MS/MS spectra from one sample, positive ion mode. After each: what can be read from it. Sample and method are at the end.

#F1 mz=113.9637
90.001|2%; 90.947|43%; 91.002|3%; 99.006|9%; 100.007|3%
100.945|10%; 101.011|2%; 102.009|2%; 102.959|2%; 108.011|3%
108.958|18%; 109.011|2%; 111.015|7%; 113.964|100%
Likely inorganic or metal-containing ion. Observed at 14.8 min.

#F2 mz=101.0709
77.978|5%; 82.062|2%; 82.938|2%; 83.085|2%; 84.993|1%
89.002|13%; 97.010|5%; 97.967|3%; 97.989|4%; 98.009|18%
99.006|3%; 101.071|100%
Best ion formula, uncertain: C4H9N2O+. Observed at 14.7 min.

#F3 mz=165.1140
83.060|19% (C4H7N2+ loss of C4H6N2); 84.078|7%; 107.067|8%; 108.062|6%; 120.076|8%
123.091|12% (C7H11N2+ loss of CH2N2); 124.088|33% (C6H10N3+ loss of C2H3N); 124.864|3%; 125.078|6%; 125.092|13%
125.106|12% (C7H13N2+ loss of CN2); 136.086|5% (C7H10N3+ loss of CH3N); 137.111|5%; 148.088|27% (C8H10N3+ loss of NH3); 149.077|6%
165.113|100% (C8H13N4+ (precursor))
Best ion formula, uncertain: C8H13N4+. Observed at 14.6 min.

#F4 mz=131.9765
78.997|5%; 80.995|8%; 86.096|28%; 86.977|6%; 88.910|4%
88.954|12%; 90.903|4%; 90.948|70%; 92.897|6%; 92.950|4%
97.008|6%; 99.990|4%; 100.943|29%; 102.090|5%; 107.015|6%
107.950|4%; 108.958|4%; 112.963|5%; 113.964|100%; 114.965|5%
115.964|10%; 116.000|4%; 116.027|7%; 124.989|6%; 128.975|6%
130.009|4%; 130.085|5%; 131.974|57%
Likely inorganic or metal-containing ion. Observed at 15.0 min.

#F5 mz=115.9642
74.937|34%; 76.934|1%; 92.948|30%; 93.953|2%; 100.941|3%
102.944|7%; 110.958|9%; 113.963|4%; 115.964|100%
Likely inorganic or metal-containing ion. Observed at 14.8 min.

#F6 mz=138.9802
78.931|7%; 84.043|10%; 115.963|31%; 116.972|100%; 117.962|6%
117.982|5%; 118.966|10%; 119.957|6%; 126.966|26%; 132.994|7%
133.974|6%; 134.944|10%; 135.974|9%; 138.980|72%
Likely inorganic or metal-containing ion. Observed at 14.8 min.

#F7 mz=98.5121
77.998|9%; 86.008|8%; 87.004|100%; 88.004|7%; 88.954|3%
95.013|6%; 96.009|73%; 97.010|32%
No formula scored well. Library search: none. Observed at 14.8 min.

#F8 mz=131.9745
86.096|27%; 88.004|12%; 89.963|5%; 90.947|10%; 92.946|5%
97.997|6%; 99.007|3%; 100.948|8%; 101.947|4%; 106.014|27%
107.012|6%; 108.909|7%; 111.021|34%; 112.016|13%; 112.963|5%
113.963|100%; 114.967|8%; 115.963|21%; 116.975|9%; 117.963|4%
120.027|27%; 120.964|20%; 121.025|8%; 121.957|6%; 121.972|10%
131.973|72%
Reads as iron adduct ion (FeC2H6NO2+). A better scan would help confirm this. Observed at 14.8 min.

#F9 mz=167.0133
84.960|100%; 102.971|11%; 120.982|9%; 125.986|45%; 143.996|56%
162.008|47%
Reads as manganese adduct ion (MnC6H10NO+). Observed at 14.9 min.

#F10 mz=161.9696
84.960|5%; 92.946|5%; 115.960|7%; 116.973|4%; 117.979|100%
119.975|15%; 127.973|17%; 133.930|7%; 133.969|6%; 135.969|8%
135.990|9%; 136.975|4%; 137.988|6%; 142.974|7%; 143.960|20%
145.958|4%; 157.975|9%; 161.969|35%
Likely inorganic or metal-containing ion. Observed at 14.8 min.

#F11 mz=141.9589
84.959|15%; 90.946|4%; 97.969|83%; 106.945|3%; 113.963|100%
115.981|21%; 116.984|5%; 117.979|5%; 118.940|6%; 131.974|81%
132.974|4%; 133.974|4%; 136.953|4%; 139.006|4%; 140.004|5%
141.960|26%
Likely inorganic or metal-containing ion. Observed at 14.9 min.

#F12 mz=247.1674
83.046|5%; 124.088|100% (C6H10N3+); 125.092|9%; 126.131|3%; 148.085|10% (C8H10N3+ loss of C4H9N3)
165.113|8% (C8H13N4+ loss of C4H6N2); 189.109|8%; 191.096|6%; 247.167|55% (C12H19N6+ (precursor))
Ion formula C12H19N6+; adduct and structure open. A better scan would help confirm this. Observed at 14.7 min.

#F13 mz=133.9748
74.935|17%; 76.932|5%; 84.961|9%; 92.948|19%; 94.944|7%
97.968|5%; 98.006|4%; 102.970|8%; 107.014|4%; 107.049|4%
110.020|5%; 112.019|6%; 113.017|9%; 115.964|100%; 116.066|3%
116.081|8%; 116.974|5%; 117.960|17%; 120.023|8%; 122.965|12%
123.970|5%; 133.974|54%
Likely inorganic or metal-containing ion. Observed at 14.8 min.

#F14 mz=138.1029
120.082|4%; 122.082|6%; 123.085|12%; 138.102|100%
Best ion formula, uncertain: C7H12N3+. Observed at 14.6 min.

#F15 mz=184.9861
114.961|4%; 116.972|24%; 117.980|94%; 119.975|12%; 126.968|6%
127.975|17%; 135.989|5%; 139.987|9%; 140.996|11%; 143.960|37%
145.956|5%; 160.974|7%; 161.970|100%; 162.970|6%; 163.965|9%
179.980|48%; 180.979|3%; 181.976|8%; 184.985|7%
Likely inorganic or metal-containing ion. Observed at 14.8 min.

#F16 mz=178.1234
91.053|3% (C7H7+ loss of C4H9NO); 119.029|3%; 119.049|14% (C8H7O+ loss of C3H9N); 120.050|6%; 120.083|3%
121.056|5%; 134.083|3%; 137.080|4%; 150.091|4% (C9H12NO+ loss of C2H4); 160.113|4% (C11H14N+ loss of H2O)
178.123|100% (C11H16NO+ (precursor))
Best ion formula, uncertain: C11H16NO+. Observed at 14.7 min.

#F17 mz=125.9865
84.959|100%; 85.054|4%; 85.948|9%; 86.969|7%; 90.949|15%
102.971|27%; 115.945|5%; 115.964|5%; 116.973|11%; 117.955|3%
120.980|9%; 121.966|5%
Reads as calcium adduct ion (CaC3H4NO2+). Observed at 14.9 min.

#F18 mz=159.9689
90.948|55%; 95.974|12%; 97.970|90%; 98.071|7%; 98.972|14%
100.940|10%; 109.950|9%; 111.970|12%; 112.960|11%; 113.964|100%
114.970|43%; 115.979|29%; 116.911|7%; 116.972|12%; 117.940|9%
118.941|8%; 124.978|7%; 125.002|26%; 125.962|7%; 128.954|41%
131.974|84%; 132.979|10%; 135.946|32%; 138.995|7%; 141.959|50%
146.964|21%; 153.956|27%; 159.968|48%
Likely inorganic or metal-containing ion. A better scan would help confirm this. Observed at 15.0 min.

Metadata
Species: Mus musculus
Mass spectrometer: maXis
Preparation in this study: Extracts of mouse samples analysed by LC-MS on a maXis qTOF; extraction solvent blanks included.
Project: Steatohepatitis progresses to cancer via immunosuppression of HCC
Tags: HCC, NAFLD, NASH
